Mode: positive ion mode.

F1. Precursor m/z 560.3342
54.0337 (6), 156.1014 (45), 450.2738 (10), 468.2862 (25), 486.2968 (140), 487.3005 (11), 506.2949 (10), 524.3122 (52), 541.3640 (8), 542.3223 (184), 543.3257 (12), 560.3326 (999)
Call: Neutral losses: H2O to 542.3223, 2 H2O to 524.3122. Ranked ion formulas (unconfirmed): C28H51NO8P+ (score 0.61, explains 80%); C35H46NO5+ (score 0.30, explains 80%); C33H47NNaO5+ (score 0.09, explains 80%). If right, neutral C28H50NO8P, [M+H]+. Assuming C28H51NO8P+: fragment formulas: 542.3223 C28H49NO7P+, 524.3122 C28H47NO6P+, 486.2968 C25H45NO6P+, 468.2862 C25H43NO5P+, 450.2738 C25H41NO4P+, 156.1014 C8H14NO2+. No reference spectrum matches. RT 413 s.

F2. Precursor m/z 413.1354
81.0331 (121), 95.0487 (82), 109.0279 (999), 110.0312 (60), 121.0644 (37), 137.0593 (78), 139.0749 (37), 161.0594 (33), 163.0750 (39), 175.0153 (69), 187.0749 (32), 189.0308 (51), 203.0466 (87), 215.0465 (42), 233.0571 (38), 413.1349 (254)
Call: Ranked ion formulas (unconfirmed): C19H26O8P+ (score 0.88, explains 95%). If right, neutral C19H25O8P, [M+H]+. Assuming C19H26O8P+: fragments: 215.0465 C9H12O4P+, 203.0466 C8H12O4P+, 189.0308 C7H10O4P+, 175.0153 C6H8O4P+, 137.0593 C8H9O2+, 109.0279 C6H5O2+, 95.0487 C6H7O+, 81.0331 C5H5O+. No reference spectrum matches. RT 415 s.

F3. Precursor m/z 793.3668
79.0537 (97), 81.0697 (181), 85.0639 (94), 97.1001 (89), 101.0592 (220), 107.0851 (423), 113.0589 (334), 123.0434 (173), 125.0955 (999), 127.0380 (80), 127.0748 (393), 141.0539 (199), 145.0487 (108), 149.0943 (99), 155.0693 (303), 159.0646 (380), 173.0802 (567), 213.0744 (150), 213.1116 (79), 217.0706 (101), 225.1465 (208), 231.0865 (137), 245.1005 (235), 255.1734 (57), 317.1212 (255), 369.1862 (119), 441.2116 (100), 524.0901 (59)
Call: Fragments with one fitting formula: 173.0802 C8H13O4+, 159.0646 C7H11O4+, 155.0693 C8H11O3+, 145.0487 C6H9O4+, 141.0539 C7H9O3+, 127.0748 C7H11O2+, 127.0380 C6H7O3+, 125.0955 C8H13O+, 123.0434 C7H7O2+, 113.0589 C6H9O2+, 107.0851 C8H11+, 101.0592 C5H9O2+, 81.0697 C6H9+, 79.0537 C6H7+. No formula scored well. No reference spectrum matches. RT 416 s.

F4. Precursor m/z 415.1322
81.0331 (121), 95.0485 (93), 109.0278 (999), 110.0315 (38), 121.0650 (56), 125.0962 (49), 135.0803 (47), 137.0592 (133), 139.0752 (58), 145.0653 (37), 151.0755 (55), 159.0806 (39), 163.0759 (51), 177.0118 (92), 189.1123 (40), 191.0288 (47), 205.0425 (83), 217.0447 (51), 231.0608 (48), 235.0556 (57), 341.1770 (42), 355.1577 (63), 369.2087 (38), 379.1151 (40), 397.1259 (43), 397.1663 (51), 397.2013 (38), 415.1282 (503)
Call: Fragments with one fitting formula: 139.0752 C8H11O2+, 137.0592 C8H9O2+, 109.0278 C6H5O2+, 95.0485 C6H7O+, 81.0331 C5H5O+. No formula scored well. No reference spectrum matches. RT 417 s.

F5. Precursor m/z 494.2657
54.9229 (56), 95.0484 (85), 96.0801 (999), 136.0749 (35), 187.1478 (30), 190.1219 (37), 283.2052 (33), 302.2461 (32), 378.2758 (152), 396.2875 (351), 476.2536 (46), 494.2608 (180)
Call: Neutral losses: H3PO4 to 396.2875. Ranked ion formulas (unconfirmed): C26H41NO6P+ (score 0.90, explains 89%). If right, neutral C26H40NO6P, [M+H]+. Assuming C26H41NO6P+: fragments: 476.2536 C26H39NO5P+, 396.2875 C26H38NO2+, 96.0801 C6H10N+, 95.0484 C6H7O+. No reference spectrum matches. RT 419 s.

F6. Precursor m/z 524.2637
394.2366 (73, C25H32NO3+), 420.2523 (184, C27H34NO3+), 436.2468 (257, C27H34NO4+ loss of C3H4O3), 464.2416 (61, C28H34NO5+ loss of C2H4O2), 524.2624 (999, precursor)
Call: Best ion formula, uncertain: C30H38NO7+. (p = 0.69). RT 420 s.

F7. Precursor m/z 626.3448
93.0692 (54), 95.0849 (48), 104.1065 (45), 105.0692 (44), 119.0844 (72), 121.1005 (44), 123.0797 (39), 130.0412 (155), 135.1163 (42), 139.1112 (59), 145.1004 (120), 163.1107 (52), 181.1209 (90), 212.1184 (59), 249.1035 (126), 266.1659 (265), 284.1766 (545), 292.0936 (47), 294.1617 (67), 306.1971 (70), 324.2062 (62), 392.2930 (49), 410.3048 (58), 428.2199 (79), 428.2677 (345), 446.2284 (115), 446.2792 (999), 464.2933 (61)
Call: Neutral losses: C6H12O6 to 446.2792. Fragments with one fitting formula: 163.1107 C11H15O+, 145.1004 C11H13+, 139.1112 C9H15O+, 119.0844 C9H11+, 93.0692 C7H9+. No formula scored well. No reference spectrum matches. RT 421 s.

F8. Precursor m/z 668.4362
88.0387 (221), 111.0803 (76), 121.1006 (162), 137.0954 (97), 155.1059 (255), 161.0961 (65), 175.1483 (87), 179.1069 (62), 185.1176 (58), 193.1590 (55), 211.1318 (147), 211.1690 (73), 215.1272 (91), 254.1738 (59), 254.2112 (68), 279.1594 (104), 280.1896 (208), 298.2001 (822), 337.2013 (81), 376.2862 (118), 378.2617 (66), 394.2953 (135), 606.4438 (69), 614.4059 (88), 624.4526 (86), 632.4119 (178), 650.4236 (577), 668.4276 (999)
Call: Neutral losses: H2O to 650.4236, 2 H2O to 632.4119. Ranked ion formulas (unconfirmed): C33H64N3NaO7P+ (score 0.69, explains 96%). If right, neutral C33H64N3O7P, [M+Na]+. Assuming C33H64N3NaO7P+: peaks explained: 650.4236 C33H62N3NaO6P+, 254.2112 C15H28NO2+, 211.1690 C13H23O2+, 175.1483 C13H19+, 161.0961 C11H13O+, 155.1059 C9H15O2+, 137.0954 C9H13O+, 121.1006 C9H13+, 111.0803 C7H11O+, 88.0387 C3H6NO2+. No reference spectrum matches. RT 421 s.

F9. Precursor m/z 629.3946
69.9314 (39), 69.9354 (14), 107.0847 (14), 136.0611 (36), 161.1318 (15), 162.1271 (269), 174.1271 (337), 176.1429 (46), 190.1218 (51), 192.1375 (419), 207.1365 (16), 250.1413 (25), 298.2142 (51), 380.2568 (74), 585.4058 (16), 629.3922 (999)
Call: Fragments with one fitting formula: 174.1271 C12H16N+, 162.1271 C11H16N+, 136.0611 C5H6N5+. Ranked ion formulas (unconfirmed): C39H53N2O5+ (score 0.37, explains 70%). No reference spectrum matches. RT 422 s.

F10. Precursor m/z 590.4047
114.0544 (36), 166.1221 (999, C10H16NO+), 490.3122 (39), 540.3660 (47, C33H50NO5+ loss of CH6O2), 558.3770 (483, C33H52NO6+ loss of CH4O), 572.3945 (77), 590.4048 (946, precursor)
Call: Ion formula C34H56NO7+; adduct and structure open. This scan alone may not settle the call. (p = 0.94). RT 426 s.

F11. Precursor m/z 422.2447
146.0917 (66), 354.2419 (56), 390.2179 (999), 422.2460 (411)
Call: Neutral losses: CH4O to 390.2179. Fragments with one fitting formula: 146.0917 C5H12N3O2+. No formula scored well. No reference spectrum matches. RT 426 s.

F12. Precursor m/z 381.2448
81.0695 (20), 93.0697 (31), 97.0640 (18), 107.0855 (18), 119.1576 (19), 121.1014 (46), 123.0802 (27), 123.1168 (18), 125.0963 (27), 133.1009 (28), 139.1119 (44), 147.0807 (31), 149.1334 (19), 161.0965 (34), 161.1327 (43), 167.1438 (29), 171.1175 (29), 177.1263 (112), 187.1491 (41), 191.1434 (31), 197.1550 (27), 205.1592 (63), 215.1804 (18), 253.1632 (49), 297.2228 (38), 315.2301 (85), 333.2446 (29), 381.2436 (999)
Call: Fragments with one fitting formula: 133.1009 C10H13+, 123.1168 C9H15+, 123.0802 C8H11O+, 107.0855 C8H11+, 97.0640 C6H9O+, 93.0697 C7H9+, 81.0695 C6H9+. No formula scored well. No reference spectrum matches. RT 428 s.

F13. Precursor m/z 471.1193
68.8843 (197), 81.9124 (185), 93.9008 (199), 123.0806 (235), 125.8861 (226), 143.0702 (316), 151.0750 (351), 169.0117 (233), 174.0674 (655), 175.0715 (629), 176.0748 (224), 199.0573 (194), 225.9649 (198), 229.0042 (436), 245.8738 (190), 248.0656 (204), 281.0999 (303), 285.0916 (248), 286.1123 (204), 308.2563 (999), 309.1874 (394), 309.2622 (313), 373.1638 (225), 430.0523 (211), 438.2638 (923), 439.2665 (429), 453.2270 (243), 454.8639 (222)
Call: Fragments with one fitting formula: 151.0750 C9H11O2+, 143.0702 C7H11O3+. No formula scored well. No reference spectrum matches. RT 430 s.

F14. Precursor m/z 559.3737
523.3519 (6, C32H47N2O4+ loss of 2 H2O), 541.3618 (102, C32H49N2O5+ loss of H2O), 542.3649 (35), 559.3722 (999, precursor)
Call: Best ion formula, uncertain: C32H51N2O6+. (p = 0.57). RT 432 s.
Ranked candidates for C32H50N2O6 [M+H]+: CC1CC(C)CC(C)C(O)C(C#N)=CC=CCC(C2CCCC2C(=O)N2CCOCC2)OC(=O)CC(O)C(C)C1 12%; CC1(C)CC(C(CC(=O)O)NC(=O)CON=C2C=C3CCC4C(CCC5(C)C4CCC5(C)O)C3(C)CC2)CCO1 4%; other 84%

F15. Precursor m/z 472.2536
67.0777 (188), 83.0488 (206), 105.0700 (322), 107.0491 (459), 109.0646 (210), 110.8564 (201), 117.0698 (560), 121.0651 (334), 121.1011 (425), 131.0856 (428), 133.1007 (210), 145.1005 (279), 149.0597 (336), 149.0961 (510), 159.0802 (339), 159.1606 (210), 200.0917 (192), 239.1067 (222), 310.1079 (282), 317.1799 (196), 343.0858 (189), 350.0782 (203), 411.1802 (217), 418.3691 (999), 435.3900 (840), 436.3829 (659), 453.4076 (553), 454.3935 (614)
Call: Fragments with one fitting formula: 145.1005 C11H13+, 133.1007 C10H13+, 121.1011 C9H13+, 117.0698 C9H9+, 109.0646 C7H9O+, 107.0491 C7H7O+, 105.0700 C8H9+, 83.0488 C5H7O+. No formula scored well. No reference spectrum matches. RT 435 s.

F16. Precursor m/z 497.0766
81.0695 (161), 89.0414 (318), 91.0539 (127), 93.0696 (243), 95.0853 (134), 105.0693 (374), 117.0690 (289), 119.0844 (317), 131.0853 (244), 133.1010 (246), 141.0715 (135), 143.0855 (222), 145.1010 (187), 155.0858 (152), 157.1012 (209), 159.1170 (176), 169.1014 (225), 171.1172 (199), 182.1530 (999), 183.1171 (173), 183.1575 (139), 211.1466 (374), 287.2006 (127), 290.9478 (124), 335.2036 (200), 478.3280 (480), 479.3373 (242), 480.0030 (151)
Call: Fragments with one fitting formula: 145.1010 C11H13+, 143.0855 C11H11+, 133.1010 C10H13+, 131.0853 C10H11+, 119.0844 C9H11+, 117.0690 C9H9+, 105.0693 C8H9+, 95.0853 C7H11+, 93.0696 C7H9+, 91.0539 C7H7+, 81.0695 C6H9+. No formula scored well. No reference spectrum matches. RT 438 s.

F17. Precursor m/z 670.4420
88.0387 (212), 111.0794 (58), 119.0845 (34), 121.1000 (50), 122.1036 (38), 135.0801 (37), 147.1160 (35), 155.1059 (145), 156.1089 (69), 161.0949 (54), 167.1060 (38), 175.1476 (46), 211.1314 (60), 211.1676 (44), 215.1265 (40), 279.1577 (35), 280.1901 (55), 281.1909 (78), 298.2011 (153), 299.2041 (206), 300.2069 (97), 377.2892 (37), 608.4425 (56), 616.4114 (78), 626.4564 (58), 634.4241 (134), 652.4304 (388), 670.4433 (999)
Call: Neutral losses: H2O to 652.4304. Fragments with one fitting formula: 167.1060 C10H15O2+, 155.1059 C9H15O2+, 147.1160 C11H15+, 135.0801 C9H11O+, 121.1000 C9H13+, 119.0845 C9H11+, 88.0387 C3H6NO2+. No formula scored well. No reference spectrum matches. RT 439 s.

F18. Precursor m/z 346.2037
73.0082 (25), 97.9876 (21, C3NO3+), 106.0538 (25), 110.0599 (50, C6H8NO+), 128.0705 (85, C6H10NO2+), 135.1169 (43, C10H15+), 158.0631 (124, C7H12NOS+), 176.0732 (439, C7H14NO2S+), 194.0838 (459, C7H16NO3S+), 224.7406 (25), 254.9394 (25), 265.7395 (25), 280.1920 (43, C13H30NO3S+ loss of C4H2O), 295.2922 (25), 298.2000 (207, C16H28NO4+ loss of CH4S), 314.1431 (34), 327.1517 (24), 328.1917 (128, C17H30NO3S+ loss of H2O), 336.0015 (67), 346.2042 (999, precursor)
Call: Best ion formula, uncertain: C17H32NO4S+. (p = 0.87). RT 440 s.

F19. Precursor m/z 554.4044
50.9116 (32), 53.0125 (27), 79.1021 (32), 93.1277 (29), 98.9438 (33), 124.8514 (31), 149.1560 (31), 156.1006 (96, C8H14NO2+), 167.0672 (35), 168.9814 (31), 182.8612 (31), 186.0492 (34), 238.1790 (34, C14H24NO2+), 244.2149 (33), 294.2045 (59, C17H28NO3+), 312.2173 (238), 321.8548 (36), 441.6613 (36), 444.3455 (51, C28H46NO3+), 444.8072 (34), 479.0600 (34), 480.3697 (111), 495.5956 (41), 518.3812 (203, C31H52NO5+ loss of 2 H2O), 536.3923 (474, C31H54NO6+ loss of H2O), 554.4048 (999, precursor)
Call: Best ion formula, uncertain: C31H56NO7+. This scan alone may not settle the call. (p = 0.80). RT 443 s.

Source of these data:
Source given for the study: environmental samples
MS platform: LTQ Orbitrap Elite
Extract: PPL solid-phase extraction
Method: positive mode DDA LC-MS/MS, LTQ Orbitrap Elite
Setting: coastal pier, diel sampling
Material: seawater dissolved organic matter
Project: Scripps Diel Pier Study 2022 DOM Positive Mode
Tags: DOM, Non-targeted LC-MS/MS, marine, diel
